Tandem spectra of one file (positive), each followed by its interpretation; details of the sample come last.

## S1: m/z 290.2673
+++ [above 50% of base peak]: m/z 242.246 [C15H32NO+ loss of CH4O2]
++ [15-50%]: m/z 290.267 [precursor]	88.075 [C4H10NO+]	243.249
+ [below 15%]: m/z 118.084 [C5H12NO2+]	272.258 [C16H34NO2+ loss of H2O]	151.109	107.084	147.115	244.253
Assignment: Ion C16H36NO3+, likely [M+H]+ of C16H35NO3; structure open. Eluted at 324 s.
Chance of each structure for C16H35NO3 [M+H]+: N,N-bis(2-hydroxyethyl)dodecan-1-amine oxide, CCCCCCCCCCCC[N+]([O-])(CCO)CCO (0.46); not listed (0.54)

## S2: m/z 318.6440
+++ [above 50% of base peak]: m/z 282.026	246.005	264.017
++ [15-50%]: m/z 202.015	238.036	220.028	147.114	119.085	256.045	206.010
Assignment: Unknown. Eluted at 355 s.

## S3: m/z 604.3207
+++ [above 50% of base peak]: m/z 214.045 [C10H9NNaO3+]	604.319 [precursor]
++ [15-50%]: m/z 413.264
+ [below 15%]: m/z 414.268	215.049	137.057 [C6H10NaO2+]	431.274	355.262	174.055	192.063
Assignment: Ion formula probably C34H47NNaO7+. Eluted at 373 s.
Chance of each structure for C34H47NO7 [M+Na]+: CC(CCC(=O)O)C1CCC2C3C(O)CC4CC(OC(=O)CC5C(=O)Nc6ccccc65)CCC4(C)C3CC(O)C12C (in silico) (0.23); not listed (0.77)

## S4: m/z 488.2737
+++ [above 50% of base peak]: m/z 378.152	116.069 [C5H10NO2+]	243.086 [C11H15O6+]
++ [15-50%]: m/z 86.097 [C5H12N+]	232.133 [C14H18NO2+]
+ [below 15%]: m/z 379.152	485.320	244.092 [C9H14N3O5+]	121.101 [C9H13+]	177.052
Assignment: Ion C26H38N3O6+, likely [M+H]+ of C26H37N3O6; structure open. A better scan would help confirm this. Eluted at 335 s.

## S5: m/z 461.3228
+++ [above 50% of base peak]: m/z 151.074 [C9H11O2+]
++ [15-50%]: m/z 149.095 [C10H13O+]	191.106 [C12H15O2+]	205.120 [C13H17O2+]
+ [below 15%]: m/z 189.127 [C13H17O+]	152.077	123.079 [C8H11O+]	192.109	177.093	107.084 [C8H11+]
Assignment: Ion C28H45O5+, likely [M+H]+ of C28H44O5; structure open. A better scan would help confirm this. Eluted at 394 s.

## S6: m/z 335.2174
+++ [above 50% of base peak]: m/z 335.215 [precursor]
+ [below 15%]: m/z 109.101 [C8H13+]	277.144	123.082	280.234	121.100 [C9H13+]	161.133 [C12H17+]	93.069 [C7H9+]	145.101 [C11H13+]	119.085 [C9H11+]
Assignment: Ion formula probably C18H32NaO4+. A better scan would help confirm this. Eluted at 340 s.

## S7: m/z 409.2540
+++ [above 50% of base peak]: m/z 409.255 [precursor]
+ [below 15%]: m/z 407.237	175.111 [C12H15O+]	353.244	109.101 [C8H13+]	105.070 [C8H9+]	119.087	121.101 [C9H13+]	171.114	135.079 [C9H11O+]
Assignment: Ion formula probably C23H37O6+. A better scan would help confirm this. Eluted at 322 s.

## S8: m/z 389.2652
+++ [above 50% of base peak]: m/z 355.260
++ [15-50%]: m/z 309.255 [C23H33+ loss of CH4O4]	327.266 [C23H35O+ loss of CH2O3]	161.132 [C12H17+]	159.114	337.251	147.115 [C11H15+]	145.100 [C11H13+]	133.101 [C10H13+]	352.318
Assignment: Composition C24H37O4+; not identified further. Likely class: Steroids and steroid derivatives. Eluted at 336 s.
Chance of each structure: 3,12-Diketocholanic acid, CC(CCC(=O)O)C1CCC2C3CCC4CC(=O)CCC4(C)C3CC(=O)C12C as [M+H]+ (0.06); 3-alpha-7-beta-12-keto, CC(CCC(=O)O)C1CCC2C3C(O)CC4CC(O)CCC4(C)C3CC(=O)C12C as [M+H-H2O]+ (0.05); not listed (0.89)

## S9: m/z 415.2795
+++ [above 50% of base peak]: m/z 415.278 [precursor]	413.265
++ [15-50%]: m/z 357.277	135.114
+ [below 15%]: m/z 149.131 [C11H17+]	147.115	165.090 [C10H13O2+]	247.165 [C14H24NaO2+]	123.041 [C5H8NaO2+]	133.101 [C10H13+]
Assignment: Composition C24H40NaO4+; not identified further. Likely class: Steroids and steroid derivatives. Eluted at 366 s.

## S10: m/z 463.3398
+++ [above 50% of base peak]: m/z 445.328 [C28H45O4+ loss of H2O]
++ [15-50%]: m/z 446.332	223.095 [C12H15O4+]
+ [below 15%]: m/z 251.124 [C14H19O4+]	195.064 [C10H11O4+]	419.214	237.110 [C13H17O4+]	149.094 [C10H13O+]	209.080 [C11H13O4+]	265.141 [C15H21O4+]
Assignment: Ion formula probably C28H47O5+. Eluted at 376 s.

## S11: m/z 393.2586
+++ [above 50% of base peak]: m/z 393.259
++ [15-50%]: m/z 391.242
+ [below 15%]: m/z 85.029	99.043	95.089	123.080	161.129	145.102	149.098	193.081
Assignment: Ion formula probably C21H38NaO5+. A better scan would help confirm this. Eluted at 372 s.

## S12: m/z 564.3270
+++ [above 50% of base peak]: m/z 355.260 [C24H35O2+]	146.059 [C9H8NO+]	192.064 [C10H10NO3+]	174.054 [C10H8NO2+]
++ [15-50%]: m/z 356.263	561.338	123.041
+ [below 15%]: m/z 159.115 [C12H15+]	177.053 [C10H9O3+]	209.078 [C11H13O4+]
Assignment: Ion C34H46NO6+, likely [M+H]+ of C34H45NO6; structure open. Likely class: Steroids and steroid derivatives. Eluted at 373 s.
Chance of each structure for C34H45NO6 [M+H]+: CC(CCC(=O)O)C1CCC2C3C(=O)CC4CC(OC(=O)CC5C(=O)Nc6ccccc65)CCC4(C)C3CCC12C (in silico) (0.19); not listed (0.81)

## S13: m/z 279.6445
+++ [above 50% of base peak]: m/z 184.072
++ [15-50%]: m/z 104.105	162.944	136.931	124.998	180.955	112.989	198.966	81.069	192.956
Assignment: Unknown. Eluted at 384 s.

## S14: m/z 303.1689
+++ [above 50% of base peak]: m/z 180.101 [C10H14NO2+]
++ [15-50%]: m/z 109.100 [C8H13+]	165.161	124.075 [C7H10NO+]
+ [below 15%]: m/z 81.070 [C6H9+]	138.090 [C8H12NO+]	95.083	181.102	120.081 [C8H10N+]	91.055 [C7H7+]
Assignment: Ion formula probably C17H23N2O3+. A better scan would help confirm this. Eluted at 329 s.

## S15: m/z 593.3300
+++ [above 50% of base peak]: m/z 180.100 [C10H14NO2+]
++ [15-50%]: m/z 303.168 [C17H23N2O3+]
+ [below 15%]: m/z 343.164 [C19H23N2O4+]	181.104	304.172	468.246 [C26H34N3O5+]	344.170	124.075 [C7H10NO+]	299.173 [C18H23N2O2+]	238.085
Assignment: [M+H]+ of C33H44N4O6; best candidate, uncertain: Urobilinogen, CCC1=C(C)C(Cc2[nH]c(Cc3[nH]c(CC4NC(=O)C(C)=C4CC)c(C)c3CCC(=O)O)c(CCC(=O)O)c2C)NC1=O. Eluted at 323 s.
Chance of each structure for C33H44N4O6 [M+H]+: Urobilinogen, CCC1=C(C)C(Cc2[nH]c(Cc3[nH]c(CC4NC(=O)C(C)=C4CC)c(C)c3CCC(=O)O)c(CCC(=O)O)c2C)NC1=O (0.68); CCC1=C(C)C(Cc2[nH]c(Cc3[nH]c(CC4NC(=O)C(CC)=C4C)c(C)c3CCC(=O)O)c(CCC(=O)O)c2C)NC1=O (0.06); not listed (0.26)

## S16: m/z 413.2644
+++ [above 50% of base peak]: m/z 413.263 [precursor]
+ [below 15%]: m/z 159.115	121.101 [C9H13+]	145.099	135.115	397.305	161.131	147.114	95.086 [C7H11+]	109.101 [C8H13+]
Assignment: [M+Na]+ of C24H38O4; a weak lead is 12-Ketolithocholic acid, CC(CCC(=O)O)C1CCC2C3CCC4CC(O)CCC4(C)C3CC(=O)C12C or something close to it. Likely class: Steroids and steroid derivatives. A better scan would help confirm this. Eluted at 347 s.
Chance of each structure for C24H38O4 [M+Na]+: 12-Ketolithocholic acid, CC(CCC(=O)O)C1CCC2C3CCC4CC(O)CCC4(C)C3CC(=O)C12C (0.23); 7alpha-hydroxy-3-oxo-5beta-cholan-24-oate, CC(CCC(=O)O)C1CCC2C3C(O)CC4CC(=O)CCC4(C)C3CCC12C (0.18); 6beta-Hydroxy-3-oxo-5beta-cholan-24-oic Acid, CC(CCC(=O)O)C1CCC2C3CC(O)C4CC(=O)CCC4(C)C3CCC12C (0.06); COC(=O)CC(C)C1CCC2C3C(O)CC4CC(=O)CCC4(C)C3CCC12C (0.03); 3beta-Hydroxy-11-oxo-5beta-cholan-24-oic Acid, CC(CCC(=O)O)C1CCC2C3CCC4CC(O)CCC4(C)C3C(=O)CC12C (0.03); not listed (0.47)

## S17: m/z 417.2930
+++ [above 50% of base peak]: m/z 145.060 [C5H9N2O3+]	106.049 [C3H8NO3+]
++ [15-50%]: m/z 237.218 [C16H29O+]	266.246 [C17H32NO+]	116.032 [C4H6NO3+]	121.100 [C9H13+]	163.068
+ [below 15%]: m/z 97.064 [C6H9O+]	135.114	149.130
Assignment: Ion C21H41N2O6+, likely [M+H]+ of C21H40N2O6; structure open. Eluted at 381 s.
Chance of each structure for C21H40N2O6 [M+H]+: CCCCCCCCCCCCCC(O)CC(=O)NCC(=O)NC(CO)C(=O)O (in silico) (0.17); CC(C)CCCCCCCCCCC(O)CC(=O)NCC(=O)NC(CO)C(=O)O (in silico) (0.05); not listed (0.78)

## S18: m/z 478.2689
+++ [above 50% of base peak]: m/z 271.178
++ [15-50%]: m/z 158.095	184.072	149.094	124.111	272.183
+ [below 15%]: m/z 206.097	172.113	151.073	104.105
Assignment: Fragments with one fitting formula: 124.111 C8H14N+, 104.105 C5H14NO+. Tentative formulas, best first: C28H36N3O4+ (100% of fragment height). Eluted at 360 s.

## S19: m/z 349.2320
+++ [above 50% of base peak]: m/z 349.232 [precursor]
+ [below 15%]: m/z 123.081 [C8H11O+]	83.087 [C6H11+]	119.085 [C9H11+]	95.086 [C7H11+]	105.069 [C8H9+]	81.071 [C6H9+]	133.097	293.132	347.255
Assignment: Ion C19H34NaO4+, likely [M+Na]+ of C19H34O4; structure open. This ion alone may not settle the call. Eluted at 389 s.

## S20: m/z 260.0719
+++ [above 50% of base peak]: m/z 245.048
++ [15-50%]: m/z 203.038	216.046 [C12H10NOS+ loss of C2H4O]
+ [below 15%]: m/z 230.025 [C12H8NO2S+ loss of C2H6]	246.051	175.043	260.072 [precursor]	200.069 [C12H10NO2+ loss of C2H4S]	217.051	212.068 [C13H10NO2+ loss of CH4S]
Assignment: Ion C14H14NO2S+, likely [M+H]+ of C14H13NO2S; structure open. Eluted at 357 s.

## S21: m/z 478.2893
+++ [above 50% of base peak]: m/z 149.095 [C10H13O+]	337.271 [C21H37O3+]
++ [15-50%]: m/z 135.116 [C10H15+]	189.126 [C13H17O+]
+ [below 15%]: m/z 109.101 [C8H13+]	133.100 [C10H13+]	201.160	93.071 [C7H9+]	95.085 [C7H11+]	306.274
Assignment: Composition C23H45NO7P+; not identified further. A better scan would help confirm this. Eluted at 376 s.

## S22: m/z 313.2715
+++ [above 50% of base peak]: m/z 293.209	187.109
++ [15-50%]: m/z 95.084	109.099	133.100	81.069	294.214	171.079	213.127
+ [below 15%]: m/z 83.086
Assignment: Composition C19H37O3+; not identified further. A better scan would help confirm this. Much of the strong signal is not assigned to this ion. Eluted at 380 s.

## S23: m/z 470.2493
+++ [above 50% of base peak]: m/z 285.241 [C17H33O3+]
++ [15-50%]: m/z 468.366
+ [below 15%]: m/z 149.096 [C10H13O+]	155.009 [C3H8O5P+]	287.171	147.114	286.240	123.042 [C7H7O2+]	165.088	133.100 [C10H13+]
Assignment: Probably LPS 14:0, C20H40NO9P, as [M+H]+. Eluted at 352 s.

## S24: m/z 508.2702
+++ [above 50% of base peak]: m/z 151.074 [C9H11O2+]
++ [15-50%]: m/z 126.022 [C2H8NO3S+]	191.105 [C12H15O2+]
+ [below 15%]: m/z 205.121 [C13H17O2+]	234.077 [C9H16NO4S+]	177.126 [C12H17O+]	147.115 [C11H15+]	358.197 [C21H28NO4+]	177.089 [C11H13O2+]	152.077
Assignment: Ion C27H42NO6S+, likely [M+H]+ of C27H41NO6S; structure open. Eluted at 348 s.
Chance of each structure for C27H41NO6S [M+H]+: CC(=CCCC1(C)CCc2cc(O)c(C)c(C)c2O1)CCC=C(C)CCC(=O)NCCS(=O)(=O)O (in silico) (0.21); not listed (0.79)

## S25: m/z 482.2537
+++ [above 50% of base peak]: m/z 151.074 [C9H11O2+]
++ [15-50%]: m/z 191.105 [C12H15O2+]	162.111 [C7H16NO3+]	126.020 [C2H8NO3S+]	180.101 [C10H14NO2+]	365.317	123.042 [C7H7O2+]	135.078	159.116 [C12H15+]
+ [below 15%]: m/z 480.328
Assignment: Ion C25H40NO6S+, likely [M+H]+ of C25H39NO6S; structure open. A better scan would help confirm this. Eluted at 326 s.
Chance of each structure for C25H39NO6S [M+H]+: CC(=CCCC1(C)CCc2cc(O)c(C)c(C)c2O1)CCCC(C)C(=O)NCCS(=O)(=O)O (in silico) (0.16); not listed (0.84)

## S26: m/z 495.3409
+++ [above 50% of base peak]: m/z 255.169 [C13H23N2O3+]
++ [15-50%]: m/z 183.184 [C11H23N2+]	477.330 [C27H45N2O5+ loss of H2O]	495.342 [precursor]	492.328	432.310 [C26H42NO4+ loss of CH5NO2]	331.225 [C21H31O3+]	320.220 [C19H30NO3+]	128.069 [C6H10NO2+]	128.106 [C7H14NO+]
Assignment: Ion formula probably C27H47N2O6+. Eluted at 325 s.

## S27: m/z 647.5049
+++ [above 50% of base peak]: m/z 279.229 [C18H31O2+]
++ [15-50%]: m/z 297.240 [C18H33O3+]	261.219 [C18H29O+]	280.233
+ [below 15%]: m/z 243.208 [C18H27+]	109.100 [C8H13+]	95.085 [C7H11+]	298.244	123.116 [C9H15+]	262.223
Assignment: Ion formula probably C36H71O9+. Eluted at 368 s.

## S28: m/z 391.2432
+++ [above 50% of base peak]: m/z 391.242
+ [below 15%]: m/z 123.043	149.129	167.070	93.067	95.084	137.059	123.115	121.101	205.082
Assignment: Ion formula probably C23H35O5+. A better scan would help confirm this. Eluted at 378 s.

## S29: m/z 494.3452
+++ [above 50% of base peak]: m/z 494.344 [precursor]	333.240 [C21H33O3+]
++ [15-50%]: m/z 123.043 [C7H7O2+]	85.028 [C4H5O2+]	334.243
+ [below 15%]: m/z 435.272 [C25H39O6+ loss of C3H9N]	305.245 [C20H33O2+]	144.101 [C7H14NO2+]	378.151	163.073 [C10H11O2+]
Assignment: Ion formula probably C28H48NO6+. A better scan would help confirm this. Eluted at 336 s.

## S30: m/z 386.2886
+++ [above 50% of base peak]: m/z 386.288 [precursor]	95.085 [C7H11+]	109.101 [C8H13+]
++ [15-50%]: m/z 183.174 [C12H23O+]	165.163 [C12H21+]	144.101 [C7H14NO2+]	123.116 [C9H15+]	81.070 [C6H9+]
+ [below 15%]: m/z 83.085 [C6H11+]	97.100 [C7H13+]
Assignment: Ion C21H40NO5+, likely [M+H]+ of C21H39NO5; structure open. Eluted at 327 s.

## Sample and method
Species: Mus musculus
Mass spectrometer: maXis
Preparation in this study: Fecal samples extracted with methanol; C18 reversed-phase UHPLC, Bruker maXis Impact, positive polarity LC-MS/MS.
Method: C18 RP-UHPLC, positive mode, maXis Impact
Extract: methanol
Material: feces
Title: SEED Mouse Fecal
Tags: mouse, fecal, SEED
